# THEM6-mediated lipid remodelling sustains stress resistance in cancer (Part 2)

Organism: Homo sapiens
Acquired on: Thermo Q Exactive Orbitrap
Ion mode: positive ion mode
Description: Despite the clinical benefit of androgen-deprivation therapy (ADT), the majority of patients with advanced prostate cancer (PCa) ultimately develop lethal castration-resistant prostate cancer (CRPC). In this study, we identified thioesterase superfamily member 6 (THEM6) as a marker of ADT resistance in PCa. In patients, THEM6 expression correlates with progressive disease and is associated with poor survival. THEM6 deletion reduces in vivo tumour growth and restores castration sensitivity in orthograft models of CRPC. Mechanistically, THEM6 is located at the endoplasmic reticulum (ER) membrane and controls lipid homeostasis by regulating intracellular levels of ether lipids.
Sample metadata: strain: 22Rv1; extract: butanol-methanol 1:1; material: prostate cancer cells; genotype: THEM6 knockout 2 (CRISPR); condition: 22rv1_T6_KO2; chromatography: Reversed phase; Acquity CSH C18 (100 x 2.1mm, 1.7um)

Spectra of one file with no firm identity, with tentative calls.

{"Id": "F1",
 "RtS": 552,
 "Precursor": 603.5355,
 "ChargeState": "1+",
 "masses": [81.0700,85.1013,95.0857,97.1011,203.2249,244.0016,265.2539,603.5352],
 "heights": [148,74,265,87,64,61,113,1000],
 "ann": ["C6H9+","C6H13+","C7H11+","C7H13+","","","C18H33O+","C39H71O4+ (precursor)"]}
Annotation: Best ion formula, uncertain: C39H71O4+.

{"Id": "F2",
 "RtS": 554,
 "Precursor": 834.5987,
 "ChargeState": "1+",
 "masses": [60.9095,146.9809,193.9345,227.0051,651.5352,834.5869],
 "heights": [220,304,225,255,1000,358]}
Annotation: Likely the lipid PC O-38:4;O (C46H86NO8P, [M+Na]+).

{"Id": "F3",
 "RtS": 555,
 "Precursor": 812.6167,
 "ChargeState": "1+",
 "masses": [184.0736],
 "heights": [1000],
 "ann": ["C5H15NO4P+"]}
Annotation: Ion C46H87NO8P+, likely [M+H]+ of C46H86NO8P; structure open. Class: Glycerophospholipids.

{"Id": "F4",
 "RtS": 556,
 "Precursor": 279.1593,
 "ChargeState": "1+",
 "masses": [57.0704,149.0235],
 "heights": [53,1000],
 "ann": ["C4H9+","C8H5O3+"]}
Annotation: Ion C16H23O4+, likely [M+H]+ of C16H22O4; structure open. Class: Benzene and substituted derivatives.
Candidates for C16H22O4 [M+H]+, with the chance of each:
Dibutyl phthalate, CCCCOC(=O)c1ccccc1C(=O)OCCCC (0.30)
Diisobutyl phthalate, CC(C)COC(=O)c1ccccc1C(=O)OCC(C)C (0.10)
Octyl hydrogen phthalate, CCCCCCCCOC(=O)c1ccccc1C(=O)O (0.09)
not listed (0.51)

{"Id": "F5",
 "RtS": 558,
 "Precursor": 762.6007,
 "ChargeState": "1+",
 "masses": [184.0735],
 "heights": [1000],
 "ann": ["C5H15NO4P+"]}
Annotation: Likely the lipid PC 34:0 (C42H84NO8P, [M+H]+).

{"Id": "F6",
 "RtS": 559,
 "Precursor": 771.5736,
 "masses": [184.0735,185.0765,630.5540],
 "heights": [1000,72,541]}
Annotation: Composition C43H81NO8P+; not identified further. Class: Glycerophospholipids. The selected precursor is its M+1 isotope peak.

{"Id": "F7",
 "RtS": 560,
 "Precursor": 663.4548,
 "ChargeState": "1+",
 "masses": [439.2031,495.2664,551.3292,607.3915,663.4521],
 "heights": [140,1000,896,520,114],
 "ann": ["C26H32O4P+","C30H40O4P+","C34H48O4P+","C38H56O4P+ loss of C4H8","C42H64O4P+ (precursor)"]}
Annotation: Likely Tris(2,4-di-tert-butylphenyl)phosphate, CC(C)(C)c1ccc(OP(=O)(Oc2ccc(C(C)(C)C)cc2C(C)(C)C)Oc2ccc(C(C)(C)C)cc2C(C)(C)C)c(C(C)(C)C)c1 (C42H63O4P, [M+H]+). Class: Organic phosphoric acids and derivatives.
Candidates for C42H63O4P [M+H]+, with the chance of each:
Tris(2,4-di-tert-butylphenyl)phosphate, CC(C)(C)c1ccc(OP(=O)(Oc2ccc(C(C)(C)C)cc2C(C)(C)C)Oc2ccc(C(C)(C)C)cc2C(C)(C)C)c(C(C)(C)C)c1 (0.80)
tris(3,5-ditert-butylphenyl) phosphate, CC(C)(C)c1cc(OP(=O)(Oc2cc(C(C)(C)C)cc(C(C)(C)C)c2)Oc2cc(C(C)(C)C)cc(C(C)(C)C)c2)cc(C(C)(C)C)c1 (0.04)
not listed (0.16)

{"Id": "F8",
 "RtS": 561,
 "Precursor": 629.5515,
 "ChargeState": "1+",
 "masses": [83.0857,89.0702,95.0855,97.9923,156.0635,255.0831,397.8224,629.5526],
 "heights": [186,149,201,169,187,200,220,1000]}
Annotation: Best ion formula, uncertain: C41H73O4+.
